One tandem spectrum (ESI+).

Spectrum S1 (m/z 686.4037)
    70.0639:26 <C4H8N+>
    86.0957:15 <C5H12N+>
    110.0714:16 <C5H8N3+>
    120.0798:22 <C8H10N+>
    136.0748:100 <C8H10NO+>
    183.1492:21 <C10H19N2O+>
    211.1435:31 <C11H19N2O2+>
    226.1173:17
    266.1146:15
    284.1612:48
    286.1757:74
    287.1748:18 <C17H23N2O2+>
    302.1692:38
    401.2363:22
-> Likely formula C31H55N7O10 ([M+H]+, ion C31H56N7O10+). Class: Carboxylic acids and derivatives. A better scan would help confirm this. (p = 0.84). Elutes at 220 s.

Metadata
Species: Homo sapiens
Instrument: maXis
Sample: extract: methanol; material: saliva; method: Vials; time: time point 4
Title: SEED - Saliva Metabolomics
